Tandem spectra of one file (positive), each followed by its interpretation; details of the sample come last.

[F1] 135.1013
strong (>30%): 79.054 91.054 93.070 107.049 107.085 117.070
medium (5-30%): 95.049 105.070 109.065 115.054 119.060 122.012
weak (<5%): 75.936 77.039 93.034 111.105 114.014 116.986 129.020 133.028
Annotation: Composition C6H15O3+; not identified further. RT = 0.8 min

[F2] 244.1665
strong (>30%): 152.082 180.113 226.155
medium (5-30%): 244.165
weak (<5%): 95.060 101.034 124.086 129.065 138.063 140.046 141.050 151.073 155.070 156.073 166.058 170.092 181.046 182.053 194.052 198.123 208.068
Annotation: Candidate ion formulas, none certain: C11H22N3O3+ (score 0.49, explains 61%). RT = 1.1 min

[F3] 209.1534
strong (>30%): 99.044 [C5H7O2+ (C8H14 lost)] 107.085 [C8H11+ (C5H10O2 lost)] 109.065 [C7H9O+ (C6H12O lost)] 123.080 133.101 [C10H13+ (C3H8O2 lost)] 149.096 [C10H13O+ (C3H8O lost)] 151.075 [C9H11O2+ (C4H10 lost)] 151.112 [C10H15O+ (C3H6O lost)] 177.054 209.153 [C13H21O2+ (precursor)]
medium (5-30%): 93.070 [C7H9+ (C6H12O2 lost)] 95.085 [C7H11+ (C6H10O2 lost)] 121.064 [C8H9O+ (C5H12O lost)] 121.101 131.085 [C10H11+ (C3H10O2 lost)] 135.080 149.060 149.132 [C11H17+ (C2H4O2 lost)] 163.075 173.132 [C13H17+ (2 H2O lost)] 191.070 191.143 [C13H19O+ (H2O lost)]
Annotation: Ion C13H21O2+, likely [M+H]+ of C13H20O2; structure open. Confidence 0.77. RT = 1.1 min

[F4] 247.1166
strong (>30%): 81.070 [C6H9+ (C5H10O6 lost)] 109.065 [C7H9O+ (C4H10O5 lost)] 137.059 [C8H9O2+ (C3H10O4 lost)]
medium (5-30%): 85.065 [C5H9O+ (C6H10O5 lost)] 91.054 [C7H7+ (C4H12O6 lost)] 93.070 [C7H9+ (C4H10O6 lost)] 95.049 [C6H7O+ (C5H12O5 lost)] 111.044 [C6H7O2+ (C5H12O4 lost)] 113.060 [C6H9O2+ (C5H10O4 lost)] 117.054 [C5H9O3+ (C6H10O3 lost)] 119.049 [C8H7O+ (C3H12O5 lost)] 127.076 [C7H11O2+ (C4H8O4 lost)] 131.070 [C6H11O3+ (C5H8O3 lost)] 155.070 [C8H11O3+ (C3H8O3 lost)] 173.081 [C8H13O4+ (C3H6O2 lost)] 188.099 189.091 201.056 247.116 [C11H19O6+ (precursor)]
weak (<5%): 100.048 106.045 174.158
Annotation: Ion C11H19O6+, likely [M+H]+ of C11H18O6; structure open. Confidence 0.75. RT = 1.1 min

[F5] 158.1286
strong (>30%): 112.087 [C5H10N3+ (C2H6O lost)] 125.002
medium (5-30%): 97.007 99.080 [C6H11O+ (CH5N3 lost)] 106.992 158.129 [C7H16N3O+ (precursor)]
weak (<5%): 78.997 84.052 98.068 104.004 128.071 130.050 140.079 150.058
Annotation: Best ion formula, uncertain: C7H16N3O+. This scan alone may not settle the call. Confidence 0.73. RT = 1.8 min

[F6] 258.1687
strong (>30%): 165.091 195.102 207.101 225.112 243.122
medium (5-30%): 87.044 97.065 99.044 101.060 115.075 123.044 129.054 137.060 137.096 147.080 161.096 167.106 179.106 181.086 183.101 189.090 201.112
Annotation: Neutral losses: C3H9NO2 to 167.106. By mass alone: 101.060 C5H9O2+, 87.044 C4H7O2+. RT = 2.3 min

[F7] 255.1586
strong (>30%): 99.044 [C5H7O2+ (C9H16O2 lost)] 109.065 [C7H9O+ (C7H14O3 lost)] 111.080 [C7H11O+ (C7H12O3 lost)] 135.080 151.076 [C9H11O2+ (C5H12O2 lost)] 169.086 [C9H13O3+ (C5H10O lost)] 181.050 193.086 [C11H13O3+ (C3H10O lost)]
medium (5-30%): 93.070 [C7H9+ (C7H14O4 lost)] 95.049 [C6H7O+ (C8H16O3 lost)] 95.085 [C7H11+ (C7H12O4 lost)] 105.070 [C8H9+ (C6H14O4 lost)] 107.086 [C8H11+ (C6H12O4 lost)] 123.080 141.091 [C8H13O2+ (C6H10O2 lost)] 149.096 [C10H13O+ (C4H10O3 lost)] 153.091 [C9H13O2+ (C5H10O2 lost)] 163.075 177.090 [C11H13O2+ (C3H10O2 lost)] 211.097 [C11H15O4+ (C3H8 lost)] 237.148 [C14H21O3+ (H2O lost)] 255.158 [C14H23O4+ (precursor)]
Annotation: Ion C14H23O4+, likely [M+H]+ of C14H22O4; structure open. Confidence 0.85. RT = 2.8 min

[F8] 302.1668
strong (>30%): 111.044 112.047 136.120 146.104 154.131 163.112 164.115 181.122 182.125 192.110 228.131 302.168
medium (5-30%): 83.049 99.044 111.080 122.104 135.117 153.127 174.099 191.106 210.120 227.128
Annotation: Neutral losses: C6H12O6 to 122.104. By mass alone: 135.117 C10H15+. RT = 3.2 min

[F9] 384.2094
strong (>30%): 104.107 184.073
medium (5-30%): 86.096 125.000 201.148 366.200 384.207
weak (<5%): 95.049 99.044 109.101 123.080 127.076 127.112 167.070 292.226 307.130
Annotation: By mass alone: 104.107 C5H14NO+, 86.096 C5H12N+. Often a marker: 104.107 (choline); isomers are possible. RT = 3.5 min

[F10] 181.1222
strong (>30%): 93.070 [C7H9+ (C4H8O2 lost)] 95.085 [C7H11+ (C4H6O2 lost)] 107.085 [C8H11+ (C3H6O2 lost)] 121.101 135.117 [C10H15+ (CH2O2 lost)] 145.101 [C11H13+ (2 H2O lost)] 163.112 [C11H15O+ (H2O lost)] 181.122 [C11H17O2+ (precursor)]
medium (5-30%): 79.054 [C6H7+ (C5H10O2 lost)] 81.070 [C6H9+ (C5H8O2 lost)] 85.028 [C4H5O2+ (C7H12 lost)] 91.054 [C7H7+ (C4H10O2 lost)] 95.049 [C6H7O+ (C5H10O lost)] 107.049 [C7H7O+ (C4H10O lost)] 117.070 [C9H9+ (C2H8O2 lost)] 119.085 [C9H11+ (C2H6O2 lost)] 121.065 [C8H9O+ (C3H8O lost)] 125.060 [C7H9O2+ (C4H8 lost)] 135.080 153.054 163.075 171.065
Annotation: [M+H]+ of C11H16O2, probably Dihydroactinidiolide, CC1(C)CCCC2(C)OC(=O)C=C12. Confidence 0.81. RT = 3.7 min.
Ranked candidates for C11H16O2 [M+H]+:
  Dihydroactinidiolide, CC1(C)CCCC2(C)OC(=O)C=C12 (0.81)
  other (0.19)

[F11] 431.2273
strong (>30%): 81.070 [C6H9+] 97.101 [C7H13+] 123.080 125.096 151.075 [C9H11O2+] 189.112 [C9H17O4+] 287.148 [C14H23O6+ (C7H12O3 lost)]
medium (5-30%): 79.054 [C6H7+] 83.086 [C6H11+] 93.070 [C7H9+] 95.085 [C7H11+] 105.070 [C8H9+] 107.085 [C8H11+] 111.080 [C7H11O+] 127.075 [C7H11O2+] 135.080 145.086 [C7H13O3+] 153.091 [C9H13O2+] 171.101 [C9H15O3+] 227.128 [C12H19O4+] 245.138 [C12H21O5+ (C9H14O4 lost)] 413.217 [C21H33O8+ (H2O lost)]
Annotation: Best ion formula, uncertain: C21H35O9+. RT = 3.7 min

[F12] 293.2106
strong (>30%): 149.023 203.070 221.081
medium (5-30%): 81.070 [C6H9+] 93.070 [C7H9+] 95.085 [C7H11+ (C11H18O3 lost)] 99.044 [C5H7O2+ (C13H22O lost)] 99.080 [C6H11O+ (C12H18O2 lost)] 105.070 [C8H9+ (C10H20O3 lost)] 107.085 [C8H11+ (C10H18O3 lost)] 109.101 [C8H13+ (C10H16O3 lost)] 119.085 [C9H11+ (C9H18O3 lost)] 123.080 125.096 127.112 [C8H15O+ (C10H14O2 lost)] 133.101 [C10H13+ (C8H16O3 lost)] 149.096 [C10H13O+ (C8H16O2 lost)] 151.111 [C10H15O+ (C8H14O2 lost)] 163.111 [C11H15O+ (C7H14O2 lost)] 189.127 [C13H17O+ (C5H12O2 lost)] 275.200 [C18H27O2+ (H2O lost)] 293.210 [C18H29O3+ (precursor)]
Annotation: Composition C18H29O3+; not identified further. Confidence 1.00. RT = 3.9 min

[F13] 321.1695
strong (>30%): 149.023 [C8H5O3+ (C10H20O2 lost)] 321.169 [C18H25O5+ (precursor)]
medium (5-30%): 235.096 [C13H15O4+ (C5H10O lost)]
weak (<5%): 81.070 87.081 95.049 95.086 99.044 105.070 105.091 107.085 109.065 123.080 133.028 133.101 145.101 151.075 167.034 171.080 189.091 199.075 217.086
Annotation: Best ion formula, uncertain: C18H25O5+. Confidence 0.83. RT = 4.3 min.
Ranked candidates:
  bis(3-hydroxy-2,2-dimethylpropyl) benzene-1,2-dicarboxylate, CC(C)(CO)COC(=O)c1ccccc1C(=O)OCC(C)(C)CO as [M+H-H2O]+ (0.06)
  O=C1OCCCCCOCCCCCOC(=O)c2ccccc21 as [M+H]+ (in silico) (0.04)
  other (0.90)

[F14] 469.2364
strong (>30%): 469.239 [C22H38NaO9+ (precursor)]
medium (5-30%): 125.096 211.094 [C9H16NaO4+] 225.110 [C10H18NaO4+] 267.120 [C12H20NaO5+] 281.136 [C13H22NaO5+ (C9H16O4 lost)]
weak (<5%): 79.054 [C6H7+] 81.070 [C6H9+] 83.086 [C6H11+] 93.070 [C7H9+] 95.085 [C7H11+] 97.101 [C7H13+] 107.085 [C8H11+] 109.101 [C8H13+] 111.080 [C7H11O+] 139.075 [C8H11O2+] 153.091 [C9H13O2+] 157.086 [C8H13O3+] 175.096 [C8H15O4+] 189.112 [C9H17O4+] 203.127 [C10H19O4+] 245.137 [C12H21O5+]
Annotation: Best ion formula, uncertain: C22H38NaO9+. RT = 4.9 min

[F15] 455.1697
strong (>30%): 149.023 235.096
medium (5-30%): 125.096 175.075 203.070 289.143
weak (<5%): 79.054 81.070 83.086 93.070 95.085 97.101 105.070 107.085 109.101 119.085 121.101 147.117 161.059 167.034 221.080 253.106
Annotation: Candidate ion formulas, none certain: C25H27O8+ (score 0.76, explains 100%). Under C25H27O8+: fragments: 289.143 C17H21O4+, 235.096 C13H15O4+, 203.070 C12H11O3+, 175.075 C11H11O2+, 149.023 C8H5O3+, 109.101 C8H13+, 93.070 C7H9+. RT = 5.0 min

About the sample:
Organism listed for the study: Homo sapiens
Acquired on: Q Exactive
Sample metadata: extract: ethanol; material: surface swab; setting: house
Data set: Homechem LCMS data
